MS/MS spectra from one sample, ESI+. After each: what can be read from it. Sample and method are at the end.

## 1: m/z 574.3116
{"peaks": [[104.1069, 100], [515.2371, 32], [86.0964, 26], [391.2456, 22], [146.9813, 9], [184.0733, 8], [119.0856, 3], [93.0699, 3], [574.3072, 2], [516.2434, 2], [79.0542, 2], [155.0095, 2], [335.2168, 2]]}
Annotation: Tentatively the lipid LPC 18:2;O2 (C26H50NO9P, [M+Na]+). (p = 0.79). It comes off at 263 s.
Peaks:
  574.3072 C26H50NNaO9P+ precursor
  515.2371 C23H41NaO9P+ (loss of C3H9N)
  391.2456 C21H36NaO5+
  146.9813 C2H5NaO4P+
  104.1069 C5H14NO+
  86.0964 C5H12N+

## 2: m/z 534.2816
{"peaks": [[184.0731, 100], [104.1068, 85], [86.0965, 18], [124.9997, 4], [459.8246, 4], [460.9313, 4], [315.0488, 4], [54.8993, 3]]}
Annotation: Formula candidates: C25H45NO9P+ (score 0.70, explains 77%); C30H41NNaO6+ (score 0.09, explains 77%). If right, neutral C25H44NO9P, [M+H]+. Assuming C25H45NO9P+: assigned ions: 184.0731 C5H15NO4P+, 124.9997 C2H6O4P+, 104.1068 C5H14NO+, 86.0965 C5H12N+. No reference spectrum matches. It comes off at 263 s.

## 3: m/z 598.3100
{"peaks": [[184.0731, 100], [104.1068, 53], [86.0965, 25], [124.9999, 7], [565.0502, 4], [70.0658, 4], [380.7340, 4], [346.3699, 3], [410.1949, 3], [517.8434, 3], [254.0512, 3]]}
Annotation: Best ion formula, uncertain: C28H50NNaO9P+. Likely class: Glycerophospholipids. This ion alone may not settle the call. (p = 0.89). It comes off at 263 s.
Peaks:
  104.1068 C5H14NO+
  86.0965 C5H12N+

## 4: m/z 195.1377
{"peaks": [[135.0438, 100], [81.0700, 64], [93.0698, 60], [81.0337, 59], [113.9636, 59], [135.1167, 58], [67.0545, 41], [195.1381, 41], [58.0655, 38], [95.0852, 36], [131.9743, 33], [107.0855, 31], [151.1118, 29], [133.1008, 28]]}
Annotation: Ion formula C12H19O2+; adduct and structure open. (p = 1.00). It comes off at 264 s.
Peaks:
  195.1381 C12H19O2+ precursor
  151.1118 C10H15O+ (loss of C2H4O)
  135.1167 C10H15+ (loss of C2H4O2)
  133.1008 C10H13+ (loss of C2H6O2)
  107.0855 C8H11+ (loss of C4H8O2)
  95.0852 C7H11+
  93.0698 C7H9+
  81.0700 C6H9+
  81.0337 C5H5O+
  67.0545 C5H7+

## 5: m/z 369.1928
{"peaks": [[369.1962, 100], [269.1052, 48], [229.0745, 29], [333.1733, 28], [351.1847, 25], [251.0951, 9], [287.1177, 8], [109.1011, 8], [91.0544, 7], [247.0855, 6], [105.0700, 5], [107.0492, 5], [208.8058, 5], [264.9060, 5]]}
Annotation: Fragments with one fitting formula: 109.1011 C8H13+, 107.0492 C7H7O+, 105.0700 C8H9+, 91.0544 C7H7+. Formula candidates: C16H33O7S+ (score 0.17, explains 72%). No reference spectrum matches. It comes off at 265 s.

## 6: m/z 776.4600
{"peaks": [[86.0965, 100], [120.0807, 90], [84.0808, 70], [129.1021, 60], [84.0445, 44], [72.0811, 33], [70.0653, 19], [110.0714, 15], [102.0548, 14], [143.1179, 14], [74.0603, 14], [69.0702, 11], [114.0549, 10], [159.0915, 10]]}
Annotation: Fragments with one fitting formula: 159.0915 C10H11N2+, 143.1179 C7H15N2O+, 129.1021 C6H13N2O+, 120.0807 C8H10N+, 114.0549 C5H8NO2+, 110.0714 C5H8N3+, 102.0548 C4H8NO2+, 86.0965 C5H12N+, 84.0808 C5H10N+, 84.0445 C4H6NO+, 74.0603 C3H8NO+, 72.0811 C4H10N+, 70.0653 C4H8N+, 69.0702 C5H9+. Possible markers: 120.0807 (phenylalanine immonium), 110.0714 (histidine immonium), 84.0808 (lysine or pipecolate immonium). No confident formula. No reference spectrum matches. It comes off at 265 s.

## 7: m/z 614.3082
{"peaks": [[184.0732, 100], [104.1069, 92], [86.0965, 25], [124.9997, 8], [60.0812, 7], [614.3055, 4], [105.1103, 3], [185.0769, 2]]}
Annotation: Best ion formula, uncertain: C30H49NO10P+. (p = 0.90). It comes off at 265 s.
Peaks:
  614.3055 C30H49NO10P+ precursor
  184.0732 C5H15NO4P+
  124.9997 C2H6O4P+
  104.1069 C5H14NO+
  86.0965 C5H12N+
  60.0812 C3H10N+

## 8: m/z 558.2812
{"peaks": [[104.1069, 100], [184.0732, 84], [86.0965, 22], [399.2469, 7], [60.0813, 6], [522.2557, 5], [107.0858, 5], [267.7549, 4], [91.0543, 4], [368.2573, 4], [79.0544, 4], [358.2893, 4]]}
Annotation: Fragments with one fitting formula: 104.1069 C5H14NO+, 86.0965 C5H12N+, 60.0813 C3H10N+. Possible markers: 104.1069 (choline). No confident formula. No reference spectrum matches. It comes off at 266 s.

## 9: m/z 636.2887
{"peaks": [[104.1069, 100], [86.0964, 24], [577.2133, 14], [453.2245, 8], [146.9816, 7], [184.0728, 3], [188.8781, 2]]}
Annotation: Best ion formula, uncertain: C30H48NNaO10P+. Likely class: Glycerophospholipids. This ion alone may not settle the call. (p = 0.88). It comes off at 267 s.
Peaks:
  146.9816 C2H5NaO4P+
  104.1069 C5H14NO+
  86.0964 C5H12N+

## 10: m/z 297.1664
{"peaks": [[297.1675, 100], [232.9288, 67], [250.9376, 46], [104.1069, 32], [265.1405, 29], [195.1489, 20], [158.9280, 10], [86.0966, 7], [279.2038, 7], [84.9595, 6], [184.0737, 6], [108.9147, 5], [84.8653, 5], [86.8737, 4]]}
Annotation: Likely inorganic or metal-containing ion. This scan alone may not settle the call. (p = 0.78). It comes off at 267 s.

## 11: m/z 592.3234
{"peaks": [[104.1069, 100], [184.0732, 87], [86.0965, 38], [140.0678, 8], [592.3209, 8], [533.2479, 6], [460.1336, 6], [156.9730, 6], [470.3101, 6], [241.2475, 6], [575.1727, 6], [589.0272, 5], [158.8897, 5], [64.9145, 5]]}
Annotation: Tentatively the lipid LPC 18:1;O3 (C26H52NO10P, [M+Na]+). (p = 0.53). It comes off at 268 s.
Peaks:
  592.3209 C26H52NNaO10P+ precursor
  533.2479 C23H43NaO10P+ (loss of C3H9N)
  140.0678 C5H11NNaO2+
  104.1069 C5H14NO+
  86.0965 C5H12N+

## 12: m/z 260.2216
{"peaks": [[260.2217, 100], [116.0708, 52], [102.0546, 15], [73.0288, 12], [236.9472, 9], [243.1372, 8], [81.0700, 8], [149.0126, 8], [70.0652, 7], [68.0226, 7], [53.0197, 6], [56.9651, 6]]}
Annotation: C14H30NO3+; most likely C14H29NO3 as [M+H]+. No structure assigned. (p = 0.88). It comes off at 268 s.
Peaks:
  260.2217 C14H30NO3+ precursor
  116.0708 C5H10NO2+
  102.0546 C4H8NO2+
  81.0700 C6H9+
  73.0288 C3H5O2+
  70.0652 C4H8N+
Structure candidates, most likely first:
  3-oxotetradecanoic acid, CCCCCCCCCCCC(=O)CC(=O)O as [M+NH4]+ 16%
  CC(C)OCCCNCC(C)C(=O)OC(C)(C)C as [M+H]+ 3%
  something else 81%

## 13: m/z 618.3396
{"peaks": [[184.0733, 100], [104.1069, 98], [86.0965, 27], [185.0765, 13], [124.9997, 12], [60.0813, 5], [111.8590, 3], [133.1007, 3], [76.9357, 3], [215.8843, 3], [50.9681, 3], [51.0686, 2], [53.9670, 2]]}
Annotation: C30H53NO10P+; most likely C30H52NO10P as [M+H]+. No structure assigned. Likely class: Glycerophospholipids. (p = 0.74). It comes off at 269 s.
Peaks:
  184.0733 C5H15NO4P+
  124.9997 C2H6O4P+
  104.1069 C5H14NO+
  86.0965 C5H12N+
  60.0813 C3H10N+

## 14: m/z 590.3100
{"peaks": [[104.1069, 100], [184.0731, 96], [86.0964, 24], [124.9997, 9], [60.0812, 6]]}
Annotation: Best ion formula, uncertain: C28H49NO10P+. (p = 0.75). It comes off at 269 s.
Peaks:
  184.0731 C5H15NO4P+
  124.9997 C2H6O4P+
  104.1069 C5H14NO+
  86.0964 C5H12N+
  60.0812 C3H10N+

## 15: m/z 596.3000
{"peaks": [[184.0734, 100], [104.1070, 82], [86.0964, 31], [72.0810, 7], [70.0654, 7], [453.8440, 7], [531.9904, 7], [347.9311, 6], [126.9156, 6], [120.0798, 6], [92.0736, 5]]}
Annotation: Formula candidates: C37H42NO6+ (score 0.53, explains 67%). Assuming C37H42NO6+: assigned ions: 120.0798 C8H10N+, 104.1070 C5H14NO+, 86.0964 C5H12N+, 72.0810 C4H10N+, 70.0654 C4H8N+. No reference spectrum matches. It comes off at 270 s.

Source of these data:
Organism: Mus musculus
Acquired on: Q Exactive
Preparation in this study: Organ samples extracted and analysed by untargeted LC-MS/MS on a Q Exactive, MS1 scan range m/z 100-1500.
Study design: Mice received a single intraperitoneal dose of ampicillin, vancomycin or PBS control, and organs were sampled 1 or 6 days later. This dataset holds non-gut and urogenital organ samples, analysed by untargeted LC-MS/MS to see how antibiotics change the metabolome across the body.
Sample: material: heart; sex: female
Study: ABX 3D Mouse Plates 22-28
